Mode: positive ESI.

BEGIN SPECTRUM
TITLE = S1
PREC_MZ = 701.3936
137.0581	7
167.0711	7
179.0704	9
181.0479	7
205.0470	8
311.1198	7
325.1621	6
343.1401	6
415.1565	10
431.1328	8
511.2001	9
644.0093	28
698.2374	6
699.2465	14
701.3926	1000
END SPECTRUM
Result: Ion formula probably C30H62NaO16+. Another ion of the same compound would help confirm this. RT 4.1 min.

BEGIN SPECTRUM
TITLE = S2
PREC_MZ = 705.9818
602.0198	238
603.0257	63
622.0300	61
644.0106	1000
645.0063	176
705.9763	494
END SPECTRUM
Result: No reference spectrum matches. Tentative formulas, best first: C19H22FKNO20S2+ (100% of fragment height). If right, neutral C19H22FNO20S2, [M+K]+. Assuming C19H22FKNO20S2+: assigned ions: 622.0300 C19H21KNO20+, 602.0198 C17H22FKNO17S+. RT 0.1 min.

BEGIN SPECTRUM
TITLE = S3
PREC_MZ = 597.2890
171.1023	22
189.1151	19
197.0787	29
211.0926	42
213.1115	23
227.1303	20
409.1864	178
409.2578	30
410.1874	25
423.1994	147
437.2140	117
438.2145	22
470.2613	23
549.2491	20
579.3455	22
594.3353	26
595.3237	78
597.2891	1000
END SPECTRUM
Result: Ion formula probably C28H46NaO12+. RT 6.0 min.
Assigned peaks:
- 597.2891 C28H46NaO12+ (precursor)
- 437.2140 C21H34NaO8+ loss of C7H12O4
- 409.2578 C23H37O6+ loss of C5H9NaO6
- 409.1864 C21H29O8+ loss of C7H17NaO4
- 213.1115 C11H17O4+
- 197.0787 C8H14NaO4+
- 171.1023 C9H15O3+

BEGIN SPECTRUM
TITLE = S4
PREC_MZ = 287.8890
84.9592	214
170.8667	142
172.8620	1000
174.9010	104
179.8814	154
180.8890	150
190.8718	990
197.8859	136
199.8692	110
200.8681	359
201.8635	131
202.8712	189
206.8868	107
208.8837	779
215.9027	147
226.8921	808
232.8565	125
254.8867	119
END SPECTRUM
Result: Likely inorganic or metal-containing ion. (p = 0.80). RT 13.3 min.

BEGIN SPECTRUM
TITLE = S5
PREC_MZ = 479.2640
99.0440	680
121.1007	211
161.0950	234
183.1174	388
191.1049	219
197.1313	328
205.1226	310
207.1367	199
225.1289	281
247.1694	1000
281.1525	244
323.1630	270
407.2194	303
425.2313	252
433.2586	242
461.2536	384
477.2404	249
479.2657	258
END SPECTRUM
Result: Ion C26H39O8+, likely [M+H]+ of C26H38O8; structure open. (p = 0.79). RT 4.8 min.
Assigned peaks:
- 479.2657 C26H39O8+ (precursor)
- 461.2536 C26H37O7+ loss of H2O
- 433.2586 C25H37O6+ loss of CH2O2
- 425.2313 C26H33O5+ loss of 3 H2O
- 247.1694 C16H23O2+
- 205.1226 C13H17O2+
- 183.1174 C14H15+
- 161.0950 C11H13O+
- 121.1007 C9H13+
- 99.0440 C5H7O2+
Chance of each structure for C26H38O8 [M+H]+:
- 18% C=C1CC2C(C)(CCC(=O)O)C(C(C)(C)O)CCC2(C)C2C(=O)OC(C)(C(=O)OC)C(=O)C12C
- 4% C=C1CC2C(C)(CCC(=O)O)C(C(C)(C)O)CCC2(C)C2(C(=O)OC)C(=O)C(C)(O)C(=O)C12C
- 78% other

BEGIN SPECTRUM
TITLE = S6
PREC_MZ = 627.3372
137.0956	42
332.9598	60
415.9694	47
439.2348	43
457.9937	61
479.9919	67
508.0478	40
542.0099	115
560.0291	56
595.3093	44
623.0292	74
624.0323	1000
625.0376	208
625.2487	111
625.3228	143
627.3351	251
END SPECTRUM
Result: Ion C30H52NaO12+, likely [M+Na]+ of C30H52O12; structure open. Much of the strong signal is not assigned to this ion. RT 6.1 min.

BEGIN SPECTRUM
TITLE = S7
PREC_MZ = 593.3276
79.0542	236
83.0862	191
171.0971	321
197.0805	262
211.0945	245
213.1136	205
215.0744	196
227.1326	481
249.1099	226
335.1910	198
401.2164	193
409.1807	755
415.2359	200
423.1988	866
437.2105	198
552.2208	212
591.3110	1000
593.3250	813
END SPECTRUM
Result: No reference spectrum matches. No confident formula. Fragments with one fitting formula: 83.0862 C6H11+, 79.0542 C6H7+. RT 6.0 min.

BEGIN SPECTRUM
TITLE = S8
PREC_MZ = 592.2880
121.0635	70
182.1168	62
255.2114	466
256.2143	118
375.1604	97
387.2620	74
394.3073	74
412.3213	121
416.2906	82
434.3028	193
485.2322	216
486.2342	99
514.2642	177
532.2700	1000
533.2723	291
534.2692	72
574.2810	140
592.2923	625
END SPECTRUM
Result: Ion C29H47NNaO8S+, likely [M+Na]+ of C29H47NO8S; structure open. (p = 0.84). RT 5.0 min.
Assigned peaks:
- 592.2923 C29H47NNaO8S+ (precursor)
- 574.2810 C29H45NNaO7S+ loss of H2O
- 532.2700 C27H43NNaO6S+ loss of C2H4O2
- 514.2642 C29H40NO5S+ loss of H7NaO3
- 485.2322 C26H38NaO5S+ loss of C3H9NO3
- 434.3028 C27H41NNaO2+ loss of C2H6O6S
- 412.3213 C27H42NO2+ loss of C2H5NaO6S
- 394.3073 C25H41NNaO+ loss of C4H6O7S
- 375.1604 C19H28NaO4S+
- 255.2114 C19H27+
- 182.1168 C10H16NO2+

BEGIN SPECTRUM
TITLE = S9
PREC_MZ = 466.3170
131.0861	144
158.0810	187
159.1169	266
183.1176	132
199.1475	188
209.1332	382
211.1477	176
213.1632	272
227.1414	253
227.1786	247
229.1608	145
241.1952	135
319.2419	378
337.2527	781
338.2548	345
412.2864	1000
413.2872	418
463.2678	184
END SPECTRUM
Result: Likely glycocholic acid, CC(CCC(=O)NCC(=O)O)C1CCC2C3C(O)CC4CC(O)CCC4(C)C3CC(O)C12C (C26H43NO6, [M+H]+). Class: Steroids and steroid derivatives. (p = 0.87). RT 5.3 min.
Assigned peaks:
- 337.2527 C24H33O+ loss of C2H11NO5
- 319.2419 C24H31+ loss of C2H13NO6
- 241.1952 C18H25+
- 227.1786 C17H23+
- 213.1632 C16H21+
- 211.1477 C16H19+
- 209.1332 C16H17+
- 199.1475 C15H19+
- 183.1176 C14H15+
- 159.1169 C12H15+
- 158.0810 C7H12NO3+ from *C(C)CCC(=O)NCC(=O)O
- 131.0861 C10H11+
Chance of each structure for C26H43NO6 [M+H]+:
- 87% glycocholic acid, CC(CCC(=O)NCC(=O)O)C1CCC2C3C(O)CC4CC(O)CCC4(C)C3CC(O)C12C
- 13% other

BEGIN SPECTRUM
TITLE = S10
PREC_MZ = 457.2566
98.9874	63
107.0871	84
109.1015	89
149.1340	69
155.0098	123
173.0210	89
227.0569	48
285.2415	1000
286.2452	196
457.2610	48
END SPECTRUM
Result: A weak lead: LPG 14:0, C20H41O9P, [M+H]+. (p = 0.67). RT 6.5 min.
Assigned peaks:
- 457.2610 C20H42O9P+ (precursor)
- 285.2415 C17H33O3+ loss of C3H9O6P
- 173.0210 C3H10O6P+
- 155.0098 C3H8O5P+
- 109.1015 C8H13+

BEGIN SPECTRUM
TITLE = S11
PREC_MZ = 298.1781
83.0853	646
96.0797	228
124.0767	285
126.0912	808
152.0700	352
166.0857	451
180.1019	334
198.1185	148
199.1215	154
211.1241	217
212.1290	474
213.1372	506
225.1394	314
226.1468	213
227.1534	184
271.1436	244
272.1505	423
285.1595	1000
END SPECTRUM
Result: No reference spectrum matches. No confident formula. Fragments with one fitting formula: 126.0912 C7H12NO+, 83.0853 C6H11+. RT 4.7 min.

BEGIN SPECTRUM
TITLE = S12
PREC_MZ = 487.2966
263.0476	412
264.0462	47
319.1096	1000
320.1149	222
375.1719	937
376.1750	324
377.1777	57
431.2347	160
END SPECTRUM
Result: [M+H]+ of C29H43O4P; best candidate, uncertain: CC(C)(C)c1cc2c(c(C(C)(C)C)c1)OP(=O)(O)Oc1c(cc(C(C)(C)C)cc1C(C)(C)C)C2. (p = 0.53). RT 8.2 min.
Assigned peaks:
- 431.2347 C25H36O4P+ loss of C4H8
- 375.1719 C21H28O4P+ loss of C8H16
- 319.1096 C17H20O4P+ loss of C12H24
- 263.0476 C13H12O4P+
Chance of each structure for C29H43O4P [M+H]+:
- 53% CC(C)(C)c1cc2c(c(C(C)(C)C)c1)OP(=O)(O)Oc1c(cc(C(C)(C)C)cc1C(C)(C)C)C2
- 4% CC(C)(C)c1ccc2c(C(C)(C)C)c1Cc1c(C(C)(C)C)ccc(c1C(C)(C)C)OP(=O)(O)O2
- 4% COP1(=O)Oc2c(cc(C(C)(C)C)cc2C(C)(C)C)-c2cc(C(C)(C)C)cc(C(C)(C)C)c2O1
- 4% CC(C)(C)c1cc2c(c(C(C)(C)C)c1)Cc1c(cc(C(C)(C)C)cc1C(C)(C)C)OP(=O)(O)O2
- 35% other

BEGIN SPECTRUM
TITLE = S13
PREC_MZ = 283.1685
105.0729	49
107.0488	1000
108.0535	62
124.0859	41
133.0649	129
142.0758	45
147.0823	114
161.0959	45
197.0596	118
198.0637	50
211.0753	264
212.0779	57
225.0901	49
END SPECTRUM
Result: Ion formula probably C19H23O2+. (p = 0.70). RT 4.7 min.
Assigned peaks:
- 225.0901 C15H13O2+ loss of C4H10
- 211.0753 C14H11O2+ loss of C5H12
- 197.0596 C13H9O2+ loss of C6H14
- 161.0959 C11H13O+ loss of C8H10O
- 133.0649 C9H9O+ loss of C10H14O
- 107.0488 C7H7O+ loss of C12H16O

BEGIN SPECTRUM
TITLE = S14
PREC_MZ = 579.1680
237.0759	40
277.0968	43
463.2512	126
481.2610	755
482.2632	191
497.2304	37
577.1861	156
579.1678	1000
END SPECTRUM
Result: The ion is C25H32NaO14+. This scan alone may not settle the call. Much of the strong signal is not assigned to this ion. RT 3.5 min.

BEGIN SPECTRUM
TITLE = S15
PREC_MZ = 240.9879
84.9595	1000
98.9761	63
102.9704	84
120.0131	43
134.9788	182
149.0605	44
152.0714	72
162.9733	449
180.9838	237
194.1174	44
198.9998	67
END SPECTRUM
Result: Likely inorganic or metal-containing ion. (p = 0.80). RT 0.3 min.

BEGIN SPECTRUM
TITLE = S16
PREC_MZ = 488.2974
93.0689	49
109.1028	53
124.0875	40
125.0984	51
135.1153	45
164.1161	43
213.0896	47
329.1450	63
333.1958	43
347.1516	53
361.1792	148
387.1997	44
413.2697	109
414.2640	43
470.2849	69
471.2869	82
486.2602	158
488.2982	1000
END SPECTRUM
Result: The ion is C26H43NNaO6+. Another ion of the same compound would help confirm this. RT 5.3 min.

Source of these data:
Organism: Homo sapiens
Instrument: maXis
Study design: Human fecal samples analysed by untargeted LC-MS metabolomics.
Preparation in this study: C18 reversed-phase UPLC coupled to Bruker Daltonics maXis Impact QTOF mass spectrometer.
Material: feces
Method: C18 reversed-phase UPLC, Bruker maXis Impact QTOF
Title: ONR - Human- QTOF
